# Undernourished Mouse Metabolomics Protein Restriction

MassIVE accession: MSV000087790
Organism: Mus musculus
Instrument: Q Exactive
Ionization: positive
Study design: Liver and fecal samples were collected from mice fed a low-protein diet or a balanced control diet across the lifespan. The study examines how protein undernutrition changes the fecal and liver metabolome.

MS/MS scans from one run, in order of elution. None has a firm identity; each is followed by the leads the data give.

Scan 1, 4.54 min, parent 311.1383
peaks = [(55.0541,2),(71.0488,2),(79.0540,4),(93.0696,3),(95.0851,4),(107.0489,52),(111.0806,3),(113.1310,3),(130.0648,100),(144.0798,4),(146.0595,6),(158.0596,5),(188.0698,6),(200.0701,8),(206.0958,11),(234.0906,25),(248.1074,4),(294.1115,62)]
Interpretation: Precursor loses NH3 to 294.1115. Tentatively O=C(O)C(Cc1c[nH]c2ccccc12)NCc1ccc(O)cc1 or a related isomer (C18H18N2O3, [M+H]+).
Chance of each structure for C18H18N2O3 [M+H]+: 0.31 O=C(O)C(Cc1c[nH]c2ccccc12)NCc1ccc(O)cc1 | 0.69 other

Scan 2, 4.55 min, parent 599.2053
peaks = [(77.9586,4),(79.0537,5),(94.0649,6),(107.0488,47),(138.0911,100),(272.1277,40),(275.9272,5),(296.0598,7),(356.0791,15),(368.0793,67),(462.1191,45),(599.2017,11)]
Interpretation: Fragments with one fitting formula: 138.0911 C8H12NO+, 107.0488 C7H7O+, 94.0649 C6H8N+. Formula candidates: C30H35N2O9S+ 0.28.

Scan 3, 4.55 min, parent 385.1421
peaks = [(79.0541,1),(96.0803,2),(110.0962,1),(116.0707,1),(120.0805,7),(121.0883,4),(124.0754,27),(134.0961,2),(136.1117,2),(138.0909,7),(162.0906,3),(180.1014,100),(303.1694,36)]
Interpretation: Fragments with one fitting formula: 138.0909 C8H12NO+, 124.0754 C7H10NO+, 120.0805 C8H10N+. Formula candidates: C17H25N2O6S+ 0.74. The first would be C17H24N2O6S as [M+H]+.

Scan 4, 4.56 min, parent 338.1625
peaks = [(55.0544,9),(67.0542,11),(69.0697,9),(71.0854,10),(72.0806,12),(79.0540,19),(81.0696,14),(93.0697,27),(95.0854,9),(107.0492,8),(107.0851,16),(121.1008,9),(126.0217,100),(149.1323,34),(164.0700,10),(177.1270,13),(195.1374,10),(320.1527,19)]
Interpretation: Precursor loses H2O to 320.1527. Ion C14H28NO6S+, likely [M+H]+ of C14H27NO6S; structure open.

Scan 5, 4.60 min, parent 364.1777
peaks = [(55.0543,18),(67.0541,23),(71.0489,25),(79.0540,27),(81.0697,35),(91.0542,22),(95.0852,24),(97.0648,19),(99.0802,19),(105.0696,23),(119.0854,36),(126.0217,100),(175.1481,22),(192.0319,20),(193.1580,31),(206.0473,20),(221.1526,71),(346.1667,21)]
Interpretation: Precursor loses H2O to 346.1667. Tentative composition C16H30NO6S+.

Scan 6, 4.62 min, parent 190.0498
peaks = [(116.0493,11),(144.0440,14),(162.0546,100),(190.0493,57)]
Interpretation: Precursor loses CO to 162.0546, CH2O2 to 144.0440, C2H2O3 to 116.0493. [M+H]+ of C10H7NO3, probably Kynurenic acid, O=C(O)c1cc(=O)c2ccccc2[nH]1.
Chance of each structure for C10H7NO3 [M+H]+: 0.79 Kynurenic acid, O=C(O)c1cc(=O)c2ccccc2[nH]1 | 0.05 8-hydroxy-2-quinolinecarboxylic acid, O=C(O)c1ccc2cccc(O)c2n1 | 0.16 other

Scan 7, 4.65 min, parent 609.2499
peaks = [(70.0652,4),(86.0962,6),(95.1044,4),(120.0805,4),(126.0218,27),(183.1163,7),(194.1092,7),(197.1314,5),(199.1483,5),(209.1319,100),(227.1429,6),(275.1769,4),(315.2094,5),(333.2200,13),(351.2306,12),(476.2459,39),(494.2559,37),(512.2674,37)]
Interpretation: Tentative composition C26H45N2O10S2+. Likely class: Steroids and steroid derivatives.
Chance of each structure for C26H41NO10S2 [M+NH4]+: 0.11 CC(CCC(=O)NCCS(=O)(=O)O)C1CCC2C3C(=O)CC4CC(=O)CCC4(C)C3CC(OS(=O)(=O)O)C12C (in silico) | 0.04 CC(CCC(=O)NCCS(=O)(=O)O)C1CCC2C3C(OS(=O)(=O)O)CC4=CC(=O)CCC4(C)C3CC(O)C12C (in silico) | 0.85 other

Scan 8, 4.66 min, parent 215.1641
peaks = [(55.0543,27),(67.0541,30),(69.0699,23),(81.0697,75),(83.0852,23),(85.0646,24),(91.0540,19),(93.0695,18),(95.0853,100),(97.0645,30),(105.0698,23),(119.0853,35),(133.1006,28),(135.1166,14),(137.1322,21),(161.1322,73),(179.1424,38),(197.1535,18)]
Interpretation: Precursor loses H2O to 197.1535, 2 H2O to 179.1424, 3 H2O to 161.1322. Ion C12H23O3+, likely [M+H]+ of C12H22O3; structure open.

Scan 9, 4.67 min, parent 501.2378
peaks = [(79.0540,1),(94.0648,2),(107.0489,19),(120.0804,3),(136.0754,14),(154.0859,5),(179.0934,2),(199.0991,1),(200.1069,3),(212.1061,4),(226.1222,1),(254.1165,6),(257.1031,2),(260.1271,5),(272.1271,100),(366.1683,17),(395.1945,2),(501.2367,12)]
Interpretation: Tentative composition C30H33N2O5+.

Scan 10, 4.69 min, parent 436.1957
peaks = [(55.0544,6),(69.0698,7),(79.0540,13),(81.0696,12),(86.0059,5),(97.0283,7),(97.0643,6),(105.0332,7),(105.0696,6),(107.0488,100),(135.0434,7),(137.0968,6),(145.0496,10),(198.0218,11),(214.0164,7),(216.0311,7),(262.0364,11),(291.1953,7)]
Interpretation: Tentative composition C22H30NO8+. This scan alone may not settle the call.

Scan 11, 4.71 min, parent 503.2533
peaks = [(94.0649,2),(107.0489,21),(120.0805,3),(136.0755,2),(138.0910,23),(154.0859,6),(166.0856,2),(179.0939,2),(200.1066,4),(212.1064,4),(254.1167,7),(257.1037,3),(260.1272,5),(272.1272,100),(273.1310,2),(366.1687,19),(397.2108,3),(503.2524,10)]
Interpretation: Tentative composition C30H35N2O5+.

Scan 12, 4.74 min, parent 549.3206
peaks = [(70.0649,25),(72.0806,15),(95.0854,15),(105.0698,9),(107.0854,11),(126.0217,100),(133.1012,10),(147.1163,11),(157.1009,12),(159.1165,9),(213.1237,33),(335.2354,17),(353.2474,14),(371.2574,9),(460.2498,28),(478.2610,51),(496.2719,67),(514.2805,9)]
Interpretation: Ion C26H49N2O8S+, likely [M+NH4]+ of C26H45NO8S; structure open. Likely class: Steroids and steroid derivatives.
Chance of each structure for C26H45NO8S [M+NH4]+: 0.07 CC(CCC(=O)NCCS(=O)(=O)O)C1CCC2(O)C3C(O)CC4CC(O)CC(O)C4(C)C3CCC12C | 0.04 CC(CCC(=O)NCCS(=O)(=O)O)C1CCC2C3C(O)CC4C(O)C(O)CCC4(C)C3CC(O)C12C | 0.89 other

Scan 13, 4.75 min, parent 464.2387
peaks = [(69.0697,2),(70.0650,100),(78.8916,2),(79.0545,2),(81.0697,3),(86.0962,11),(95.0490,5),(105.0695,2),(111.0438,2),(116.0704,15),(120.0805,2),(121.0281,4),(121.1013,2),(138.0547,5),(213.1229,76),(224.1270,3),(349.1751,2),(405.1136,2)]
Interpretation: Fragments with one fitting formula: 116.0704 C5H10NO2+, 86.0962 C5H12N+, 70.0650 C4H8N+. Possible markers: 70.0650 (proline immonium). Formula candidates: C23H34N3O7+ 0.41.

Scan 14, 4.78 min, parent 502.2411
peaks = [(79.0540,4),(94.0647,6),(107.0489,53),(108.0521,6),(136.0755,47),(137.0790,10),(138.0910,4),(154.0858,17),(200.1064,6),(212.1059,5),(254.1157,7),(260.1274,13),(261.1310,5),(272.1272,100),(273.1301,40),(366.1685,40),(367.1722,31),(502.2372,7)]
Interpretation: Tentative composition C30H33N2O5+. What was isolated is the M+1 isotope of that ion.

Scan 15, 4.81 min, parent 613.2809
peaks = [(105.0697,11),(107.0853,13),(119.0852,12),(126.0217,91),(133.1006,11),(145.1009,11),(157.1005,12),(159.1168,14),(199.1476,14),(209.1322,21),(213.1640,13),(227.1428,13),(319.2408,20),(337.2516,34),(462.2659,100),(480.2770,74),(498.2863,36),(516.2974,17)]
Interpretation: Composition C26H49N2O10S2+; not identified further.

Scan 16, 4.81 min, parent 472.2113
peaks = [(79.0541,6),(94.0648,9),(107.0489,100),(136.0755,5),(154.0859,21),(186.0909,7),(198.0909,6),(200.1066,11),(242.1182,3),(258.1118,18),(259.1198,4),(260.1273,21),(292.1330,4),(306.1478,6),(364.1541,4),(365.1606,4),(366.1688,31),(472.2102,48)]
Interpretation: Fragments with one fitting formula: 154.0859 C8H12NO2+, 107.0489 C7H7O+, 94.0648 C6H8N+. Formula candidates: C29H30NO5+ 0.77. The first would be C29H29NO5 as [M+H]+.

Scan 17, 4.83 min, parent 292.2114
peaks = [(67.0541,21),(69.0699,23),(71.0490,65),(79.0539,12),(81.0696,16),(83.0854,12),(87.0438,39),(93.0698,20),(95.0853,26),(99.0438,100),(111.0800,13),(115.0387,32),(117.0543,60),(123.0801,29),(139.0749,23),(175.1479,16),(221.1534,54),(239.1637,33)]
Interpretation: Tentatively the lipid FA 14:1;O3 (C14H26O5, [M+NH4]+).

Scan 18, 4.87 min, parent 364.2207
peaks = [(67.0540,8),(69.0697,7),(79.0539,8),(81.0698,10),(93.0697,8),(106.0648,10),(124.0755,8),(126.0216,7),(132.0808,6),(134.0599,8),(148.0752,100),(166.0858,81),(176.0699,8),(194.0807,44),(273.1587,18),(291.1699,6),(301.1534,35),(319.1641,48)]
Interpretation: Fragments with one fitting formula: 106.0648 C7H8N+, 81.0698 C6H9+, 67.0540 C5H7+.

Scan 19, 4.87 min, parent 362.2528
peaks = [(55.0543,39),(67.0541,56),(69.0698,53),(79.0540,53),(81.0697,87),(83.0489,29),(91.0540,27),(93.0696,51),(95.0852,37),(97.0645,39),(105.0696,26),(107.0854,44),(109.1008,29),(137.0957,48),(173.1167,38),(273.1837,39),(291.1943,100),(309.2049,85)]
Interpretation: Tentatively delta14-9-PhytoF, CCC(O)C=CC(O)C1CC(O)C(CCCCCCCC(=O)O)O1 or a related isomer (C18H32O6, [M+NH4]+).
Chance of each structure for C18H32O6 [M+NH4]+: 0.12 delta14-10-PhytoF, CCC(O)C=CC1OC(C(O)CCCCCCCC(=O)O)CC1O | 0.06 delta14-9-PhytoF, CCC(O)C=CC(O)C1CC(O)C(CCCCCCCC(=O)O)O1 | 0.06 FA 18:2+4O, CCC(O)C1CC(O)C(C=CC(O)CCCCCCCC(=O)O)O1 | 0.05 delta10-13-PhytoF, CCC1OC(C(O)C=CC(O)CCCCCCCC(=O)O)CC1O | 0.71 other

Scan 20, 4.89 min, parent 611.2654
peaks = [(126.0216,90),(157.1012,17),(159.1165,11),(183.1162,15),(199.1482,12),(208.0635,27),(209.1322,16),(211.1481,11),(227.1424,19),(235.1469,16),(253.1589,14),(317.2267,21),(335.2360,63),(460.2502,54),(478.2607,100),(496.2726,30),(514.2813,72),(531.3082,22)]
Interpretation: Precursor loses SO3 to 531.3082. Ion C26H47N2O10S2+, likely [M+NH4]+ of C26H43NO10S2; structure open.
Chance of each structure for C26H43NO10S2 [M+NH4]+: 0.06 CC(CCC(=O)NCCS(=O)(=O)O)C1CCC2C3C(=O)CC4CC(OS(=O)(=O)O)CCC4(C)C3CC(O)C12C (in silico) | 0.04 CC(CCC(=O)NCCS(=O)(=O)O)C1CCC2C3C(OS(=O)(=O)O)CC4CC(=O)CCC4(C)C3CC(O)C12C (in silico) | 0.90 other

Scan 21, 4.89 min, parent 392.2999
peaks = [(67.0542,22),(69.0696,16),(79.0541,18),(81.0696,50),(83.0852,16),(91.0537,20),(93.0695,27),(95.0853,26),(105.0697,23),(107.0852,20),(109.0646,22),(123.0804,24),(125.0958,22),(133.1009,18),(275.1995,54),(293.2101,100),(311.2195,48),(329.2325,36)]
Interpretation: Tentative composition C20H42NO6+.

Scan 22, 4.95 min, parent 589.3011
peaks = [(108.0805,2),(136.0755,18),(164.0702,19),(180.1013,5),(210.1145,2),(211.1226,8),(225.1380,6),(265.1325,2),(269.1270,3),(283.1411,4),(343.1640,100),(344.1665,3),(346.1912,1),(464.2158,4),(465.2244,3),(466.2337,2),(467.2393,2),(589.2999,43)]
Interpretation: Tentatively C=CC1=C(C)C(CC2=NC(=Cc3[nH]c(CC4NC(=O)C(C)=C4CC)c(C)c3CCC(=O)O)C(CCC(=O)O)=C2C)NC1=O (C33H40N4O6, [M+H]+). Likely class: Tetrapyrroles and derivatives.
Chance of each structure for C33H40N4O6 [M+H]+: 0.64 C=CC1=C(C)C(CC2=NC(=Cc3[nH]c(CC4NC(=O)C(C)=C4CC)c(C)c3CCC(=O)O)C(CCC(=O)O)=C2C)NC1=O | 0.36 other

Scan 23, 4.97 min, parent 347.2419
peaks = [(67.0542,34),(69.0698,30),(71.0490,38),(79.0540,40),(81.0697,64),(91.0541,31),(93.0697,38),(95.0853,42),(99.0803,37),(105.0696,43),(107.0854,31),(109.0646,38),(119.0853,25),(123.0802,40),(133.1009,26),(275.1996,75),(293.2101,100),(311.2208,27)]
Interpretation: Precursor loses 2 H2O to 311.2208, 3 H2O to 293.2101. Tentatively the lipid FA 18:1;O4 (C18H34O6, [M+H]+).

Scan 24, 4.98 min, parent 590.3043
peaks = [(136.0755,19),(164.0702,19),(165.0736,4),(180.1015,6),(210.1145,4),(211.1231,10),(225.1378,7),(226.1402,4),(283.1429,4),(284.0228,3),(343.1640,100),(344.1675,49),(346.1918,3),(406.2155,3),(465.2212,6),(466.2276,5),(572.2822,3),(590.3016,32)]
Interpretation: Tentatively C=CC1=C(C)C(CC2=NC(=Cc3[nH]c(CC4NC(=O)C(C)=C4CC)c(C)c3CCC(=O)O)C(CCC(=O)O)=C2C)NC1=O (C33H40N4O6, [M+H]+). What was isolated is the M+1 isotope of that ion.

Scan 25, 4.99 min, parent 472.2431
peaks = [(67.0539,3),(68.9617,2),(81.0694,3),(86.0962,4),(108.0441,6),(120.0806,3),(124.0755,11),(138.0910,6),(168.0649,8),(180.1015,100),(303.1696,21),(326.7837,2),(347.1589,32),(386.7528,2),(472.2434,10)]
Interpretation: Tentative composition C25H34N3O6+. This scan alone may not settle the call.
